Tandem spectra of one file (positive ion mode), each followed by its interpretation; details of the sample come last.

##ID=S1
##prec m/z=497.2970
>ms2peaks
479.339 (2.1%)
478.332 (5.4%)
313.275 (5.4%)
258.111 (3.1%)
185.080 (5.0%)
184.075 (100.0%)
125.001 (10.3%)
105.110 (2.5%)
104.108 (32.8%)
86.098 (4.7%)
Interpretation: Tentative composition C22H46N2O8P+. Estimated probability 0.53. Eluted at 6.2 min.
Peaks:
- m/z 86.098 C5H12N+
- m/z 104.108 C5H14NO+
- m/z 125.001 C2H6O4P+

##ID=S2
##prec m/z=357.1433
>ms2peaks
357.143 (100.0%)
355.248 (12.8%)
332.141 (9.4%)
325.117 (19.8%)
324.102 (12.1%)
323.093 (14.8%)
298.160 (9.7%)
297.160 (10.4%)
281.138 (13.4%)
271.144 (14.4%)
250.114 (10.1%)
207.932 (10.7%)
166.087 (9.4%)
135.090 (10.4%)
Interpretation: Tentative composition C17H22N2NaO5+. This ion alone may not settle the call. Eluted at 3.2 min.

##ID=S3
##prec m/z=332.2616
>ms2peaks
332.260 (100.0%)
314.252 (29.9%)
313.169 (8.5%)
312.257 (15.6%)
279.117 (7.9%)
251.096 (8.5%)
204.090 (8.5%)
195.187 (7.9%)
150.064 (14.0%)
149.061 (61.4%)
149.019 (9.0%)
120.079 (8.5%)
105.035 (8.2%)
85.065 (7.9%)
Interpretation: Tentative composition C21H34NO2+. A better scan would help confirm this. Eluted at 4.7 min.

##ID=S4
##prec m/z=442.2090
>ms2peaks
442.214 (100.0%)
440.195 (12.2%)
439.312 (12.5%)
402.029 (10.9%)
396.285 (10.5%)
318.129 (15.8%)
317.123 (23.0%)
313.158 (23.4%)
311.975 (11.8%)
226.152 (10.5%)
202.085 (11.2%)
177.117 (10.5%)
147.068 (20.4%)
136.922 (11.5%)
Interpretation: Tentative composition C25H29N3NaO3+. This ion alone may not settle the call. Eluted at 4.4 min.

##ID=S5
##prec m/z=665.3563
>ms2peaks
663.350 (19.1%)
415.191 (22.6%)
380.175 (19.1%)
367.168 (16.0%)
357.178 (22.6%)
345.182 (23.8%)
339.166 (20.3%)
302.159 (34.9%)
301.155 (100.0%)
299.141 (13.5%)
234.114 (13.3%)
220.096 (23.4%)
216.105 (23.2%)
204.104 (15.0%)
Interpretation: [M+H]+ of C37H44N8O4; best candidate, uncertain: Fenebrutinib, CC1CN(C2COC2)CCN1c1ccc(Nc2cc(-c3ccnc(N4CCn5c(cc6c5CC(C)(C)C6)C4=O)c3CO)cn(C)c2=O)nc1. A better scan would help confirm this. Estimated probability 0.51. Eluted at 4.0 min.
Ranked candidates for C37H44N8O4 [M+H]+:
- Fenebrutinib, CC1CN(C2COC2)CCN1c1ccc(Nc2cc(-c3ccnc(N4CCn5c(cc6c5CC(C)(C)C6)C4=O)c3CO)cn(C)c2=O)nc1 (0.51)
- something else (0.49)
Peaks:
- m/z 204.104 C12H14NO2+
- m/z 220.096 C12H14NO3+
- m/z 234.114 C13H16NO3+
- m/z 301.155 C17H21N2O3+
- m/z 339.166 C16H19N8O+

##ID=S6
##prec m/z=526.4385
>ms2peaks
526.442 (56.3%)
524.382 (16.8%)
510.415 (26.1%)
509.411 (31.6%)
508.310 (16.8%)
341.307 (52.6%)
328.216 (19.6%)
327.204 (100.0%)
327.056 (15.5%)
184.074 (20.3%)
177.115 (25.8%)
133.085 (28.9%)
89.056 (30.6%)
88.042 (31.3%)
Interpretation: Precursor loses NH3 to 509.411. No confident formula. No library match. Eluted at 6.7 min.

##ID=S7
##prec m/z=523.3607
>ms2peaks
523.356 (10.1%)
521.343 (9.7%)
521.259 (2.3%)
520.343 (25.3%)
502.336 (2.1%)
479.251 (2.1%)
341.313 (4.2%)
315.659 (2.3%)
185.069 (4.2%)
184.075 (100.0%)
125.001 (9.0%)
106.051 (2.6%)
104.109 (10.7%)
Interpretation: Tentative composition C26H53NO7P+. The selected precursor is its M+1 isotope peak. Estimated probability 0.85. Eluted at 6.2 min.

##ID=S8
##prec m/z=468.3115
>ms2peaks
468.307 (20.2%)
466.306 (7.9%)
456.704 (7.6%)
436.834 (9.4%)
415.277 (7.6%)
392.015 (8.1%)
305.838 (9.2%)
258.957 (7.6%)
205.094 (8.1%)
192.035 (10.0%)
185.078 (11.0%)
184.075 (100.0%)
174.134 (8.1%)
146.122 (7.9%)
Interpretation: Tentative composition C22H47NO7P+. A better scan would help confirm this. Estimated probability 0.75. Eluted at 5.2 min.
Peaks:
- m/z 184.075 C12H10NO+
- m/z 468.307 C22H47NO7P+ (precursor)

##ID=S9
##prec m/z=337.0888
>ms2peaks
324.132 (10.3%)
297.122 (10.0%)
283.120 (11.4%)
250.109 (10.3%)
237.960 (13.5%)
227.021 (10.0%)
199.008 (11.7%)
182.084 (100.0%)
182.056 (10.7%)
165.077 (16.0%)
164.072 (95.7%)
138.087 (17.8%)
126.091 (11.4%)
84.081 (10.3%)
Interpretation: Fragments with one fitting formula: 84.081 C5H10N+. No confident formula. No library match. Eluted at 2.9 min.

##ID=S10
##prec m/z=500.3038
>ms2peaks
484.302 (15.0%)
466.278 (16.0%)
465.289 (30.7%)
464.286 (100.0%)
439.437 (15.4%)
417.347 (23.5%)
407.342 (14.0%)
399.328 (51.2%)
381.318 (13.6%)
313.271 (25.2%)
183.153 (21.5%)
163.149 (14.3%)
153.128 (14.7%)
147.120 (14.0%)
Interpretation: Tentatively Taurodeoxycholic acid, CC(CCC(=O)NCCS(=O)(=O)O)C1CCC2C3CCC4CC(O)CCC4(C)C3CC(O)C12C or a related isomer (C26H45NO6S, [M+H]+). Eluted at 4.1 min.

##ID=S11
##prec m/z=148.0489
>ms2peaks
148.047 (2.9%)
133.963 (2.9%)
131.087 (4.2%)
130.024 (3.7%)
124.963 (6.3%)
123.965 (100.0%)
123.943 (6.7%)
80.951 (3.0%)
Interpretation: Tentative composition C5H7N3NaO+. This ion alone may not settle the call. Some main peaks are unassigned, so the spectrum may be mixed. Eluted at 9.5 min.

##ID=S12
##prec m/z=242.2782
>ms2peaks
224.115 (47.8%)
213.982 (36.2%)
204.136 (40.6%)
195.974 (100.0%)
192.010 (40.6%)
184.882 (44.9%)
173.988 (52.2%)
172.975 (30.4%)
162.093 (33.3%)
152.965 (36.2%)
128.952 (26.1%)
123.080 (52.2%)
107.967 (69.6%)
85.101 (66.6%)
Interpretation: No confident formula. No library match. Eluted at 9.6 min.

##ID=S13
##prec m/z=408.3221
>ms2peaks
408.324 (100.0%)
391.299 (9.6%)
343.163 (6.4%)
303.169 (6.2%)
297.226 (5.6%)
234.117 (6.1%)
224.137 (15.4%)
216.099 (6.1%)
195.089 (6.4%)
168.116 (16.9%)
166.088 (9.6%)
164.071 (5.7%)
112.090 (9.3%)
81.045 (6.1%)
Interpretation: Tentative composition C23H42N3O3+. A better scan would help confirm this. Eluted at 3.9 min.

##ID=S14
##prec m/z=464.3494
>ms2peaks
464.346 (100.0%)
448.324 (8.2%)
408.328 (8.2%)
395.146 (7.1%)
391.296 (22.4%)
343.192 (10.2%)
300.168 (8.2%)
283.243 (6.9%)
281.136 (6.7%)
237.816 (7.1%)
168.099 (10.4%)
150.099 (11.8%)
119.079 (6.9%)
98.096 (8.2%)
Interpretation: Fragments with one fitting formula: 98.096 C6H12N+. Ranked ion formulas (unconfirmed): C26H46N3O4+, score 0.08. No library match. Eluted at 4.3 min.

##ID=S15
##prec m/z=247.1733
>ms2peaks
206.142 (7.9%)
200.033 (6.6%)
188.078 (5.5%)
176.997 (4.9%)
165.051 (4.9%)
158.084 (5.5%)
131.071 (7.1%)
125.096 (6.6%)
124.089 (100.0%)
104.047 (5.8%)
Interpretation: The ion at 124.089 would be the monomer if this is a proton-bound dimer. Ranked ion formulas (unconfirmed): C13H27O2S+, score 0.36. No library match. Eluted at 7.2 min.

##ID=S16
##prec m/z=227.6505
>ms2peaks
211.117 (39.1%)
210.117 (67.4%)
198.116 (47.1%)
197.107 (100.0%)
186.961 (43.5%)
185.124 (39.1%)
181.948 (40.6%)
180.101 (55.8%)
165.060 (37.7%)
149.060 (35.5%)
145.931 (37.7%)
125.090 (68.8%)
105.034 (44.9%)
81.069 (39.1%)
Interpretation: No confident formula. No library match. Eluted at 2.7 min.

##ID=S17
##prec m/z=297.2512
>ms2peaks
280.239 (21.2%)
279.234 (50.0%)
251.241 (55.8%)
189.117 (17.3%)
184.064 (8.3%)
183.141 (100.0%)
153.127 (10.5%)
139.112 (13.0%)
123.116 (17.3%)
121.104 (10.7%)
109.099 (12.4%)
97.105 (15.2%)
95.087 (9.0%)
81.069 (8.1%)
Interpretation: No confident formula. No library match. Eluted at 6.2 min.

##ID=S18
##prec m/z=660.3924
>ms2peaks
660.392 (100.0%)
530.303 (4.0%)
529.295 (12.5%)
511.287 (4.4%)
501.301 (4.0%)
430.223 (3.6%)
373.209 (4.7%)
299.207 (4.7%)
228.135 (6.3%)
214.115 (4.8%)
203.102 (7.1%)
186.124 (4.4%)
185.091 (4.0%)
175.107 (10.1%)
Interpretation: No confident formula. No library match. Eluted at 2.9 min.

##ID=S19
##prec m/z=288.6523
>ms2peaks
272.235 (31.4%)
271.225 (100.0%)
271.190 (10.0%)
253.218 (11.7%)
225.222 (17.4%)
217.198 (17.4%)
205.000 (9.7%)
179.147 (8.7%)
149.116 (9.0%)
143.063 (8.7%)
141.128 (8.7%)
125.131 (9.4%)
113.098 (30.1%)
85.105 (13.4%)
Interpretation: No confident formula. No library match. Eluted at 5.8 min.

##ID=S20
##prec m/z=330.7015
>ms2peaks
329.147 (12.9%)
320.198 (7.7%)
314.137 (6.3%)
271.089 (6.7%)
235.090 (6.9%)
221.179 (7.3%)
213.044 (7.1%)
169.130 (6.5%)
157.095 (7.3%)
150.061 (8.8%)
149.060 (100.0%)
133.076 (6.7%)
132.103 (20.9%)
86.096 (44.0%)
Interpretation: Fragments with one fitting formula: 86.096 C5H12N+. Commonly read as 86.096 (leucine or isoleucine immonium), though other structures fit. No confident formula. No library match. Eluted at 2.9 min.

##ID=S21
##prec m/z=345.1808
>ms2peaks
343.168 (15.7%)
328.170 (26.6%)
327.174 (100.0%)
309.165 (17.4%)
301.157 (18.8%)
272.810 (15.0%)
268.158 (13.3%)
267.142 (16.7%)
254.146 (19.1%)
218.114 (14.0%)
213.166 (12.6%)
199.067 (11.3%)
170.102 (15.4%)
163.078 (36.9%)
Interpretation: Tentative composition C19H25N2O4+. Some main peaks are unassigned, so the spectrum may be mixed. Eluted at 4.0 min.

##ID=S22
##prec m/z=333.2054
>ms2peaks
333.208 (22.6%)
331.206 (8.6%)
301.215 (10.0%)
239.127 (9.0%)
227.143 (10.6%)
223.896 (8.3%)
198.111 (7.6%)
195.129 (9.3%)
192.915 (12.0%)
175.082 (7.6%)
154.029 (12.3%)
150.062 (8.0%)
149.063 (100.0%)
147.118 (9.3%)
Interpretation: Tentative composition C20H29O4+. A better scan would help confirm this. Some main peaks are unassigned, so the spectrum may be mixed. Eluted at 5.5 min.

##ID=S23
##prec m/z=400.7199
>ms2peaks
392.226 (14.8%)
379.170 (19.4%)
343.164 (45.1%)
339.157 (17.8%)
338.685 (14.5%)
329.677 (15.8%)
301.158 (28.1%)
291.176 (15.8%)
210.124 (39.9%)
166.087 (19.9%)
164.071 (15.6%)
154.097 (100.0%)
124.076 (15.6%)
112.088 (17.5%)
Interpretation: No confident formula. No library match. Eluted at 3.7 min.

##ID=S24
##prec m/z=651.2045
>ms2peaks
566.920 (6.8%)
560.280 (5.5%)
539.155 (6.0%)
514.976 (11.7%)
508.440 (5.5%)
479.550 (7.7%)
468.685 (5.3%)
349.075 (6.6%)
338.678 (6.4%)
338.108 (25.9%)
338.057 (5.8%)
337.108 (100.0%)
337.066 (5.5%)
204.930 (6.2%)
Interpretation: Tentative composition C32H36NaO13+. Estimated probability 0.53. Eluted at 1.2 min.
Peaks:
- m/z 337.108 C20H17O5+

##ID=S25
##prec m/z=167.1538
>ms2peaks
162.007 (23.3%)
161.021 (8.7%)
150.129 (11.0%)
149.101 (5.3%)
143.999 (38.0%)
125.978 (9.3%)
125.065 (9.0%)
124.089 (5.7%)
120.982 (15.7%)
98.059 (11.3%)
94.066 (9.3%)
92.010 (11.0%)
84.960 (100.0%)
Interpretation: Reads as inorganic or metal-containing ion. A better scan would help confirm this. Estimated probability 0.70. Eluted at 1.9 min.

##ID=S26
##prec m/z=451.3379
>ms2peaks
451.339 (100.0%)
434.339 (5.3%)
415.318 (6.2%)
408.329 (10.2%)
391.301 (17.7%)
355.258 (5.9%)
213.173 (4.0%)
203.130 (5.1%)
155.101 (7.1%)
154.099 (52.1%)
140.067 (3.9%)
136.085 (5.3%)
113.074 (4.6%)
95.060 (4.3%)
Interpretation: Precursor loses 2 H2O to 415.318, HNCO to 408.329. Fragments with one fitting formula: 95.060 C5H7N2+. No confident formula. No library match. Eluted at 4.2 min.

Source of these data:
Organism or sample type: Homo sapiens
Acquired on: impact
Extract: ethanol-water (9:1)
Method: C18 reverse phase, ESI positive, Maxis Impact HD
Time: day 2
Clinical group: healthy
Material: feces
Data set: Malawi Legume Study
